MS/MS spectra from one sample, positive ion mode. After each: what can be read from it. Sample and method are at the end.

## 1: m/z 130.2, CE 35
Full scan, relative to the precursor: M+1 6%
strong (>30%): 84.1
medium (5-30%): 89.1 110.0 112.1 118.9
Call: Ion formula probably C8H20N+. Eluted at 19.1 min.

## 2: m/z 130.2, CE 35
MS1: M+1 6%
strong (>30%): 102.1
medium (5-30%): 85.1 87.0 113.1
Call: Ion formula probably C8H20N+. Eluted at 19.0 min.

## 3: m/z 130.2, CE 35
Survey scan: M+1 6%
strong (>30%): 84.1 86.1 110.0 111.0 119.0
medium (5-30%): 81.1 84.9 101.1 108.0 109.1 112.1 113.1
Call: Ion formula probably C8H20N+. A better scan would help confirm this. Eluted at 18.9 min.

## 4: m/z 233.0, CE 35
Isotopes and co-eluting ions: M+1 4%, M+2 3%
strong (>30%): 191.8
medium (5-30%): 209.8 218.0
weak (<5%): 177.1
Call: Reads as inorganic or metal-containing ion. A better scan would help confirm this. Confidence 0.78. Eluted at 19.3 min.

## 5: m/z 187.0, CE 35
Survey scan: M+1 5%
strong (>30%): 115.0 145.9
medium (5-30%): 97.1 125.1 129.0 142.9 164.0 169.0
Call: Reads as inorganic or metal-containing ion. A better scan would help confirm this. Confidence 0.78. Eluted at 20.2 min.

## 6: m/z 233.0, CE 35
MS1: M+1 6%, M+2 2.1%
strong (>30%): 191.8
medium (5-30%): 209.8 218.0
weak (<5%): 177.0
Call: Reads as inorganic or metal-containing ion. A better scan would help confirm this. Confidence 0.78. Eluted at 19.5 min.

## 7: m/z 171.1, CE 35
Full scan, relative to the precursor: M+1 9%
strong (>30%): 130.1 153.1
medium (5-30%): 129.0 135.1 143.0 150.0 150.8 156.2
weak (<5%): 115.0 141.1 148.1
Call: Ion formula probably C9H19N2O+. A better scan would help confirm this. Eluted at 20.0 min.

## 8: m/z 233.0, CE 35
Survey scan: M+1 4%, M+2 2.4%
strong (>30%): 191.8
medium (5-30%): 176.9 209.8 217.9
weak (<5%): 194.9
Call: Reads as inorganic or metal-containing ion. A better scan would help confirm this. Confidence 0.78. Eluted at 19.2 min.

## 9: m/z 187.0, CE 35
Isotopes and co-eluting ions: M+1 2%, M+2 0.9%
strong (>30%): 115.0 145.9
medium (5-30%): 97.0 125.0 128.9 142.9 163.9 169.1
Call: Reads as inorganic or metal-containing ion. Confidence 0.65. Eluted at 20.3 min.

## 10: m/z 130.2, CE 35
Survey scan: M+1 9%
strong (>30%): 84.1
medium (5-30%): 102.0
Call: Ion formula probably C8H20N+. Eluted at 19.1 min.

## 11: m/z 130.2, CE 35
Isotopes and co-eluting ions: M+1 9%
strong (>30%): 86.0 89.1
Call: Ion formula probably C8H20N+. Eluted at 18.8 min.

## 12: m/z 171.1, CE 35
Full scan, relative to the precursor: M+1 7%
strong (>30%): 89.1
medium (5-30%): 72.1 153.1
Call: Ion formula probably C9H19N2O+. A better scan would help confirm this. Confidence 0.73. Eluted at 20.0 min.

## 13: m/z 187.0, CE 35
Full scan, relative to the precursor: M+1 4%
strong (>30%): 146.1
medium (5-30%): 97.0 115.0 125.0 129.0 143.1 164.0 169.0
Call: Reads as inorganic or metal-containing ion. A better scan would help confirm this. Confidence 0.78. Eluted at 20.1 min.

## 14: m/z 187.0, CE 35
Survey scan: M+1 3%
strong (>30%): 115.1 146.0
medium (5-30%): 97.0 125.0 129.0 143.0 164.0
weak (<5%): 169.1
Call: Reads as inorganic or metal-containing ion. A better scan would help confirm this. Confidence 0.78. Eluted at 19.9 min.

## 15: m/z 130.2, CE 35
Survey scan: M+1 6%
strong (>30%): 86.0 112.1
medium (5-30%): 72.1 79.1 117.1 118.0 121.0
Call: Ion formula probably C8H20N+. Eluted at 19.0 min.

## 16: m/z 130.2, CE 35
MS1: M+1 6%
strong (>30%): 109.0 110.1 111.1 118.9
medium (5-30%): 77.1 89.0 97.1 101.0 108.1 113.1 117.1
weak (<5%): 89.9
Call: Ion formula probably C8H20N+. Eluted at 18.9 min.

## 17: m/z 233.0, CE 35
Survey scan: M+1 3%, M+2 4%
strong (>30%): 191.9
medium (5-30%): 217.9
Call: Reads as inorganic or metal-containing ion. Confidence 0.65. Eluted at 19.7 min.

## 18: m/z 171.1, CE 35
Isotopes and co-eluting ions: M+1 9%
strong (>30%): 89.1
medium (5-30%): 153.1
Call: Ion formula probably C9H19N2O+. Confidence 0.74. Eluted at 19.9 min.

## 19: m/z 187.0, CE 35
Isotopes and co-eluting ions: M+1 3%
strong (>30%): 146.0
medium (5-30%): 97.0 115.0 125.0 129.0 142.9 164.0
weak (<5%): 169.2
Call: Reads as inorganic or metal-containing ion. A better scan would help confirm this. Confidence 0.78. Eluted at 20.2 min.

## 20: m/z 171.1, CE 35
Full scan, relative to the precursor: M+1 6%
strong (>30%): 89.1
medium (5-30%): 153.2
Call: Ion formula probably C9H19N2O+. A better scan would help confirm this. Eluted at 20.0 min.

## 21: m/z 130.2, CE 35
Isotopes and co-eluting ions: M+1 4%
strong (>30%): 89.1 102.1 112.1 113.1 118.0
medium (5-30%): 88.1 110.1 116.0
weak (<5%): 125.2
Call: Ion formula probably C8H20N+. Eluted at 19.2 min.

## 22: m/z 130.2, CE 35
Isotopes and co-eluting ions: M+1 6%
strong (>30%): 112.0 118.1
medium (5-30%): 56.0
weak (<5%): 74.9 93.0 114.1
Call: Ion formula probably C8H20N+. Eluted at 18.8 min.

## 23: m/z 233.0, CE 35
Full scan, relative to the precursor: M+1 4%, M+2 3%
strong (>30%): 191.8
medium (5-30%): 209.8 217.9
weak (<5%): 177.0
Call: Reads as inorganic or metal-containing ion. Confidence 0.65. Eluted at 19.4 min.

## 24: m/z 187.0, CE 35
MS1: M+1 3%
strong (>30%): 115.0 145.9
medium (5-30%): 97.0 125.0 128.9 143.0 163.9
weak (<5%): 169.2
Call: Reads as inorganic or metal-containing ion. A better scan would help confirm this. Confidence 0.78. Eluted at 19.7 min.

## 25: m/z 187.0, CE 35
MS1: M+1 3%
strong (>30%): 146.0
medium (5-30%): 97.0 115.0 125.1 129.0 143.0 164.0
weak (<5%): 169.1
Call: Reads as inorganic or metal-containing ion. A better scan would help confirm this. Confidence 0.78. Eluted at 20.3 min.

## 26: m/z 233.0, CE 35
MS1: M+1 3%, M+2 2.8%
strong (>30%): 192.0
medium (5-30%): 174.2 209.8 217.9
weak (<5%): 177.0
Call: Reads as inorganic or metal-containing ion. A better scan would help confirm this. Confidence 0.78. Eluted at 19.3 min.

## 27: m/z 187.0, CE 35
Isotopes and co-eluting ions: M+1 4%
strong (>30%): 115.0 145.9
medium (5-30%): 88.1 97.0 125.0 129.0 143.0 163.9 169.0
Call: Reads as inorganic or metal-containing ion. A better scan would help confirm this. Confidence 0.78. Eluted at 19.9 min.

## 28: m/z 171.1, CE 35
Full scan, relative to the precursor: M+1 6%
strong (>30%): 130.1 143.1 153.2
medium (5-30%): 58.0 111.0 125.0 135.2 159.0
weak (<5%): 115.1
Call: Ion formula probably C9H19N2O+. A better scan would help confirm this. Eluted at 20.4 min.

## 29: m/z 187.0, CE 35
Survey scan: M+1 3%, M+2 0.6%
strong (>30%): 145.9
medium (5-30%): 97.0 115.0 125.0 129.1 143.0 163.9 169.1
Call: Reads as inorganic or metal-containing ion. A better scan would help confirm this. Confidence 0.78. Eluted at 20.4 min.

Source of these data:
Listed for the study as a whole: Physcomitrium patens, blank sample
MS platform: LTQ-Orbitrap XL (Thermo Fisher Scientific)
Run details: tissue: gametophore; organism: Physcomitrium patens; strain: Gransden
Study: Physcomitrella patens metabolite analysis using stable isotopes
